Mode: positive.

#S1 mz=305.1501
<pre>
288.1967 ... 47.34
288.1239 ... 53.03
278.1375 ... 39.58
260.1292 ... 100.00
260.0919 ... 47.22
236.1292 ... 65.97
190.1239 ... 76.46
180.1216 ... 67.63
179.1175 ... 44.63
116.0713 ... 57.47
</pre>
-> Tentative composition C16H21N2O4+. This ion alone may not settle the call. tR 9.0 min.
Peak assignments: 116.0713 = C5H10NO2+; 190.1239 = C12H16NO+; 236.1292 = C13H18NO3+ (loss of C3H3NO); 260.0919 = C14H14NO4+ (loss of C2H7N); 260.1292 = C15H18NO3+ (loss of CH3NO); 288.1239 = C16H18NO4+ (loss of NH3)

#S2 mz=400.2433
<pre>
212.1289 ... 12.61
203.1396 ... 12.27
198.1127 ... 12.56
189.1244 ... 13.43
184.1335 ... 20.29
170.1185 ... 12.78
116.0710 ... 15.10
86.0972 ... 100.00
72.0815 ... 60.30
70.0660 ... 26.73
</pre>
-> Tentative composition C19H34N3O6+. tR 9.0 min.
Peak assignments: 70.0660 = C4H8N+; 72.0815 = C4H10N+; 86.0972 = C5H12N+; 116.0710 = C5H10NO2+; 170.1185 = C9H16NO2+; 184.1335 = C10H18NO2+; 189.1244 = C8H17N2O3+; 198.1127 = C10H16NO3+; 203.1396 = C9H19N2O3+; 212.1289 = C11H18NO3+

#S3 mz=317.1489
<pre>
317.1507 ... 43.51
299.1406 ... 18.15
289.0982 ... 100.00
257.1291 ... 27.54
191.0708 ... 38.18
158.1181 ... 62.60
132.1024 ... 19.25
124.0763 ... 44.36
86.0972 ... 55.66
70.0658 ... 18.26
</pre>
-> Likely metal adduct ion. tR 9.0 min.

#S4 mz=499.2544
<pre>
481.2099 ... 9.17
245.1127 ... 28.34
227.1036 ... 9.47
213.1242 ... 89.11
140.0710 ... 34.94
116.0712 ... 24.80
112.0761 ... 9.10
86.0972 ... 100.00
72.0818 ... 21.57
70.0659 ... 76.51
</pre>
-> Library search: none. Candidate ion formulas, none certain: C26H35N4O6+ 0.14. By mass alone: 140.0710 C7H10NO2+, 116.0712 C5H10NO2+, 112.0761 C6H10NO+, 86.0972 C5H12N+, 70.0659 C4H8N+. Often a marker: 86.0972 (leucine or isoleucine immonium), 70.0659 (proline immonium); isomers are possible. tR 9.0 min.

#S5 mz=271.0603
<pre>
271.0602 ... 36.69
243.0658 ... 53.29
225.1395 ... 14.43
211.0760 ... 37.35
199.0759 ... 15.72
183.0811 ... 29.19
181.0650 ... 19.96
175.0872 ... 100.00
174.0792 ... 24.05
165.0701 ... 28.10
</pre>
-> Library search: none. No confident formula. Neutral losses: CO to 243.0658. tR 9.0 min.

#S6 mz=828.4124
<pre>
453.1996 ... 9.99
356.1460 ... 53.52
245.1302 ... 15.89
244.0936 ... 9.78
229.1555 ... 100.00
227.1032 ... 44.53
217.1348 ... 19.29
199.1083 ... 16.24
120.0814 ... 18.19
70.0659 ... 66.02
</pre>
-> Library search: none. No confident formula. By mass alone: 120.0814 C8H10N+, 70.0659 C4H8N+. Often a marker: 120.0814 (phenylalanine immonium), 70.0659 (proline immonium); isomers are possible. tR 9.0 min.

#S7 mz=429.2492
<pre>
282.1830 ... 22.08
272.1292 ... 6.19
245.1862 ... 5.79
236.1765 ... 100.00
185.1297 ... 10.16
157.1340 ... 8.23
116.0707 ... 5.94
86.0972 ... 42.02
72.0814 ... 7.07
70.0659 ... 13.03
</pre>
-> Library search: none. Candidate ion formulas, none certain: C23H33N4O4+ 0.47. By mass alone: 157.1340 C8H17N2O+, 116.0707 C5H10NO2+, 86.0972 C5H12N+, 72.0814 C4H10N+, 70.0659 C4H8N+. Often a marker: 86.0972 (leucine or isoleucine immonium); isomers are possible. tR 9.0 min.

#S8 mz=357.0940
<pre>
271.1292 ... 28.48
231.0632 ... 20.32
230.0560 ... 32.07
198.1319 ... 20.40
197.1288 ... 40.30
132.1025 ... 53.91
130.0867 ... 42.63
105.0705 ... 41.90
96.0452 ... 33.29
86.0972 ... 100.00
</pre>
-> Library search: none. No confident formula. By mass alone: 132.1025 C6H14NO2+, 130.0867 C6H12NO2+, 105.0705 C8H9+, 96.0452 C5H6NO+, 86.0972 C5H12N+. Often a marker: 86.0972 (leucine or isoleucine immonium); isomers are possible. tR 9.0 min.

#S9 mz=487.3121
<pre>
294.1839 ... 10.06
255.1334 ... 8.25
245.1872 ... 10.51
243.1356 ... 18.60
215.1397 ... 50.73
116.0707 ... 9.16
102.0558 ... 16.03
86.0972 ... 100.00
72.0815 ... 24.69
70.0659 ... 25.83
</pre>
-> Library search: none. No confident formula. By mass alone: 116.0707 C5H10NO2+, 102.0558 C4H8NO2+, 86.0972 C5H12N+, 72.0815 C4H10N+, 70.0659 C4H8N+. Often a marker: 86.0972 (leucine or isoleucine immonium), 70.0659 (proline immonium); isomers are possible. tR 9.0 min.

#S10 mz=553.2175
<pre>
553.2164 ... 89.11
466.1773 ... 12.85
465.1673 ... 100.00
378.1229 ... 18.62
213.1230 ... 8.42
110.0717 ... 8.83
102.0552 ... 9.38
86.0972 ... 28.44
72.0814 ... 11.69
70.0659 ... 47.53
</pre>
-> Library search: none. No confident formula. By mass alone: 110.0717 C5H8N3+, 102.0552 C4H8NO2+, 86.0972 C5H12N+, 72.0814 C4H10N+, 70.0659 C4H8N+. Often a marker: 86.0972 (leucine or isoleucine immonium), 70.0659 (proline immonium); isomers are possible. tR 9.0 min.

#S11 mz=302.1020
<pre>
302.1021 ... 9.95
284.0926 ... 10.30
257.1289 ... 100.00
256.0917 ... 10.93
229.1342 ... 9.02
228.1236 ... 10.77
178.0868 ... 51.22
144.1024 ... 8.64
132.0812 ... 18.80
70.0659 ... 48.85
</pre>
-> Likely formula C16H15NO5 ([M+H]+, ion C16H16NO5+). tR 9.0 min.
Peak assignments: 70.0659 = C4H8N+; 132.0812 = C9H10N+; 178.0868 = C10H12NO2+; 284.0926 = C16H14NO4+ (loss of H2O); 302.1021 = precursor

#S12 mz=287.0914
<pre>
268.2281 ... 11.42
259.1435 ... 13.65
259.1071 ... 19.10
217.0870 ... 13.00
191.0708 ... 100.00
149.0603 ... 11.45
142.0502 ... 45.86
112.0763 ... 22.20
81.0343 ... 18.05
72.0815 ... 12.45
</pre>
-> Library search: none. No confident formula. By mass alone: 142.0502 C6H8NO3+, 112.0763 C6H10NO+, 81.0343 C5H5O+, 72.0815 C4H10N+. tR 9.0 min.

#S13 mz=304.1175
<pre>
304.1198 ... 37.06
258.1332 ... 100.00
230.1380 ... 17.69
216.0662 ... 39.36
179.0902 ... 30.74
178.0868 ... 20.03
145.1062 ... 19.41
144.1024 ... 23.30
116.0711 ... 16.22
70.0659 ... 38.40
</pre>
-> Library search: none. No confident formula. By mass alone: 144.1024 C7H14NO2+, 116.0711 C5H10NO2+, 70.0659 C4H8N+. Often a marker: 70.0659 (proline immonium); isomers are possible. tR 9.0 min.

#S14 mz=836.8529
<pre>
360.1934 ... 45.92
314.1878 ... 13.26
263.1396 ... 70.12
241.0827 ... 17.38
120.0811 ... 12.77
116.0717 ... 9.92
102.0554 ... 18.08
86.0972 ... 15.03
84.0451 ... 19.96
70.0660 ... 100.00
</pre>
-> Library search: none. No confident formula. By mass alone: 120.0811 C8H10N+, 102.0554 C4H8NO2+, 86.0972 C5H12N+, 84.0451 C4H6NO+. Often a marker: 86.0972 (leucine or isoleucine immonium), 84.0451 (glutamate or glutamine fragment); isomers are possible. tR 9.0 min.

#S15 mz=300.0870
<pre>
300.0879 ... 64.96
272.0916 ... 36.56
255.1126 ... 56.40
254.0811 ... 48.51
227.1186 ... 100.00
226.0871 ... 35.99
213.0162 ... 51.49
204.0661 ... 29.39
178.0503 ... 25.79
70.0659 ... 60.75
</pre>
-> Likely formula C16H13NO5 ([M+H]+, ion C16H14NO5+). tR 9.0 min.

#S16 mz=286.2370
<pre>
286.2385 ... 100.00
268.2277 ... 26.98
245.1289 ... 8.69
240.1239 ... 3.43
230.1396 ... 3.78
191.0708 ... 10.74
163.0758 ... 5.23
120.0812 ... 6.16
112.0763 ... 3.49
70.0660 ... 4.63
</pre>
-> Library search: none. No confident formula. Neutral losses: H2O to 268.2277. By mass alone: 112.0763 C6H10NO+. tR 9.0 min.

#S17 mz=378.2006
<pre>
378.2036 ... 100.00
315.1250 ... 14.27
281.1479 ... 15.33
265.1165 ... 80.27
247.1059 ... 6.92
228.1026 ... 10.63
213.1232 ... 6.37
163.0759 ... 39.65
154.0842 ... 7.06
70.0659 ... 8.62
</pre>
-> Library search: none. No confident formula. By mass alone: 70.0659 C4H8N+. tR 9.0 min.

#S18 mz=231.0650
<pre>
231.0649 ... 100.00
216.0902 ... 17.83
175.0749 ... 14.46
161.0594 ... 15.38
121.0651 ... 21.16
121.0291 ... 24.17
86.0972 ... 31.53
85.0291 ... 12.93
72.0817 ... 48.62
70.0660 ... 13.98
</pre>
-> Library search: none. No confident formula. By mass alone: 121.0651 C8H9O+, 86.0972 C5H12N+, 85.0291 C4H5O2+, 70.0660 C4H8N+. Often a marker: 86.0972 (leucine or isoleucine immonium), 70.0660 (proline immonium); isomers are possible. tR 9.0 min.

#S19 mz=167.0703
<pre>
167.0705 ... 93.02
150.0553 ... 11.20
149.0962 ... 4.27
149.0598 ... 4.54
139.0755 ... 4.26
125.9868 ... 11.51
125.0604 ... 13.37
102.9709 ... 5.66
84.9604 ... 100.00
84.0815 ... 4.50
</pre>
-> Likely formula C9H10O3 ([M+H]+, ion C9H11O3+). Some main peaks are unassigned, so the spectrum may be mixed. tR 9.0 min.

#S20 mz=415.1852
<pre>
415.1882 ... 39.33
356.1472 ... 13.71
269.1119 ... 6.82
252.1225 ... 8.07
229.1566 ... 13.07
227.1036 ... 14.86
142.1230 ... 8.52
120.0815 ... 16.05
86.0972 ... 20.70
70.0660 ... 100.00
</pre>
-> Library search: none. No confident formula. By mass alone: 142.1230 C8H16NO+, 120.0815 C8H10N+, 86.0972 C5H12N+. Often a marker: 120.0815 (phenylalanine immonium), 86.0972 (leucine or isoleucine immonium); isomers are possible. tR 9.0 min.

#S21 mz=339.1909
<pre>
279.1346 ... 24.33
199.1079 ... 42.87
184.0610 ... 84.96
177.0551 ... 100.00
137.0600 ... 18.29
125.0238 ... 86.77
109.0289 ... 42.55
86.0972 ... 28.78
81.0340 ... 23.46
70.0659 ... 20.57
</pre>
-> Tentative composition C17H27N2O5+. This ion alone may not settle the call. tR 9.0 min.
Peak assignments: 70.0659 = C4H8N+; 81.0340 = C5H5O+; 86.0972 = C5H12N+; 109.0289 = C6H5O2+; 125.0238 = C6H5O3+; 137.0600 = C8H9O2+; 177.0551 = C10H9O3+; 184.0610 = C8H10NO4+; 199.1079 = C9H15N2O3+; 279.1346 = C14H19N2O4+ (loss of C3H8O)

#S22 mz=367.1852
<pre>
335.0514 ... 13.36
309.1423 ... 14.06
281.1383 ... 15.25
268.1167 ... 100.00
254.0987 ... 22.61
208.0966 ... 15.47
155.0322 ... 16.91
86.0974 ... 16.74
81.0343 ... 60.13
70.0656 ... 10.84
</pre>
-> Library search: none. No confident formula. By mass alone: 81.0343 C5H5O+, 70.0656 C4H8N+. tR 9.0 min.

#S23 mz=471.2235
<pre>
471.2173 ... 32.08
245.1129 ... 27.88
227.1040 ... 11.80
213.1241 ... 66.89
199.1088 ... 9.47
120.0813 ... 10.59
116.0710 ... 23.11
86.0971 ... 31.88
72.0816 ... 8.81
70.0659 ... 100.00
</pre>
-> Tentative composition C24H31N4O6+. tR 9.0 min.
Ranked candidates for C24H30N4O6 [M+H]+: O=C1CCC(C(=O)NC(Cc2ccccc2)C(=O)N2CCCC2C(=O)N2CCCC2C(=O)O)N1 (in silico) (0.13); not listed (0.87)
Peak assignments: 70.0659 = C4H8N+; 72.0816 = C4H10N+; 86.0971 = C5H12N+; 116.0710 = C5H10NO2+; 120.0813 = C8H10N+; 199.1088 = C9H15N2O3+; 213.1241 = C10H17N2O3+; 227.1040 = C10H15N2O4+

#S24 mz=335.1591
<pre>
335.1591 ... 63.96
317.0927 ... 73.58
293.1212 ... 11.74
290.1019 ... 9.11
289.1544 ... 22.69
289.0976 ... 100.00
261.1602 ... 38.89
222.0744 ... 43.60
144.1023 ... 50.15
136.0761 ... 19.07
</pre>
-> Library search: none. No confident formula. Neutral losses: CH2O2 to 289.1544, C2H2O3 to 261.1602. By mass alone: 144.1023 C7H14NO2+, 136.0761 C8H10NO+. Often a marker: 136.0761 (tyrosine immonium); isomers are possible. tR 9.0 min.

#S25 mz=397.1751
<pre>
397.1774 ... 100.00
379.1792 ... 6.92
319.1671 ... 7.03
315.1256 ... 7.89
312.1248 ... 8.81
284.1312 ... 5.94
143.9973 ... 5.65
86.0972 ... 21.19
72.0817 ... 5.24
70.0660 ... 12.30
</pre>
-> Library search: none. No confident formula. By mass alone: 86.0972 C5H12N+. Often a marker: 86.0972 (leucine or isoleucine immonium); isomers are possible. tR 9.0 min.

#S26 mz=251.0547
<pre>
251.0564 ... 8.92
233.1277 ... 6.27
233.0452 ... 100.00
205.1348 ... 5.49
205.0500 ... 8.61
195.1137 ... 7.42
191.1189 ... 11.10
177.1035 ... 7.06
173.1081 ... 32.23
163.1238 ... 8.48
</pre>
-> Likely formula C12H10O6 ([M+H]+, ion C12H11O6+). tR 9.0 min.
Peak assignments: 205.0500 = C11H9O4+ (loss of CH2O2); 233.0452 = C12H9O5+ (loss of H2O); 251.0564 = precursor

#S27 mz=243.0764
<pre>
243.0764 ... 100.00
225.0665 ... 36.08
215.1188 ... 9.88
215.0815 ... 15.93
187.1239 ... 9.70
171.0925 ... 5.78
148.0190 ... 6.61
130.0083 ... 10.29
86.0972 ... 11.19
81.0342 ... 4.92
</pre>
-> Likely formula C13H10N2O3 ([M+H]+, ion C13H11N2O3+). tR 9.0 min.
Peak assignments: 81.0342 = C5H5O+; 171.0925 = C11H11N2+ (loss of C2O3); 215.0815 = C12H11N2O2+ (loss of CO); 225.0665 = C13H9N2O2+ (loss of H2O); 243.0764 = precursor

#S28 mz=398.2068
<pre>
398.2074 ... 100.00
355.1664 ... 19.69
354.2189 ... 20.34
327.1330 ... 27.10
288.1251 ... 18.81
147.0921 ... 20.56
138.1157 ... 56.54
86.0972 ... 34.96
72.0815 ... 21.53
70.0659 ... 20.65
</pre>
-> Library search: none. No confident formula. Neutral losses: CO2 to 354.2189. By mass alone: 147.0921 C9H11N2+, 86.0972 C5H12N+, 72.0815 C4H10N+, 70.0659 C4H8N+. Often a marker: 86.0972 (leucine or isoleucine immonium), 70.0659 (proline immonium); isomers are possible. tR 9.0 min.

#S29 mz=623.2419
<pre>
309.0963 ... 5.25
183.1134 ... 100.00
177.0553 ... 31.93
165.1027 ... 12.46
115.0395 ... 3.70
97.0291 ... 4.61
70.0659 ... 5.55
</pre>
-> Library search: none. Candidate ion formulas, none certain: C24H39N4O15+ 0.13. By mass alone: 165.1027 C9H13N2O+, 70.0659 C4H8N+. tR 9.0 min.

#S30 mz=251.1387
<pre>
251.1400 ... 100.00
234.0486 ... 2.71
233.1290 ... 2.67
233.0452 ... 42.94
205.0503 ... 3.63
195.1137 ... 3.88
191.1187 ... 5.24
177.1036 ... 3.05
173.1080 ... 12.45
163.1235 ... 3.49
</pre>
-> Tentative composition C13H19N2O3+. tR 9.0 min.

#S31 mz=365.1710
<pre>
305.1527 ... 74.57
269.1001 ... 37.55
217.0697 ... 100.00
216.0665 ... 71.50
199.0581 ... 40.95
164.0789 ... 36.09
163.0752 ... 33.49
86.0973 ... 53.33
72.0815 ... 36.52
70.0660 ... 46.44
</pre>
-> Tentative composition C18H25N2O6+. This scan alone may not settle the call. tR 9.0 min.

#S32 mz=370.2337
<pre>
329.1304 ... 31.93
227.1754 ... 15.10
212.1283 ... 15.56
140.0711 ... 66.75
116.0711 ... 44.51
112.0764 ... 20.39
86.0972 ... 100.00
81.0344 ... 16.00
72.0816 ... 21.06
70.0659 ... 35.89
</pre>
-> Tentative composition C18H32N3O5+. tR 9.0 min.
Peak assignments: 70.0659 = C4H8N+; 72.0816 = C4H10N+; 81.0344 = C5H5O+; 86.0972 = C5H12N+; 112.0764 = C6H10NO+; 116.0711 = C5H10NO2+; 140.0711 = C7H10NO2+; 212.1283 = C11H18NO3+

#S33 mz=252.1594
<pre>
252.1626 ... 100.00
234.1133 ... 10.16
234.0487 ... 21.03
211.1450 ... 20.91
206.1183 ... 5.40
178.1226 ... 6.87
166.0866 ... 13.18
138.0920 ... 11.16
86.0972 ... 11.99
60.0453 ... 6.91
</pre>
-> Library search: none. No confident formula. Neutral losses: C2H6O to 206.1183. By mass alone: 138.0920 C8H12NO+, 86.0972 C5H12N+. Often a marker: 86.0972 (leucine or isoleucine immonium); isomers are possible. tR 9.0 min.

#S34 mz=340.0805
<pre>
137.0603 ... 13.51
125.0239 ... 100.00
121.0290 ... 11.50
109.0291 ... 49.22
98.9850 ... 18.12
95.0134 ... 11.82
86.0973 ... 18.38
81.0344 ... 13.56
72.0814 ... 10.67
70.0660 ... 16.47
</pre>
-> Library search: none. Candidate ion formulas, none certain: C10H18N3O8S+ 0.63; C18H14NO6+ 0.11. If right, neutral C10H17N3O8S, [M+H]+. If C10H18N3O8S+: assigned ions: 137.0603 C8H9O2+, 125.0239 C6H5O3+, 121.0290 C7H5O2+, 109.0291 C6H5O2+, 95.0134 C5H3O2+, 86.0973 C5H12N+, 81.0344 C5H5O+, 72.0814 C4H10N+, 70.0660 C4H8N+. tR 9.0 min.

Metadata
Source given for the study: cereal vinegar sediment (food)
Mass spectrometer: Q Exactive HF-X
Preparation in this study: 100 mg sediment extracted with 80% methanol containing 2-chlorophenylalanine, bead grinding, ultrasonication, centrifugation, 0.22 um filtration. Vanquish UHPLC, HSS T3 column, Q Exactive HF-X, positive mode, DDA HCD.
Extract: 80% methanol
Method: positive mode, HSS T3, Q Exactive HF-X
Material: cereal vinegar sediment
Project: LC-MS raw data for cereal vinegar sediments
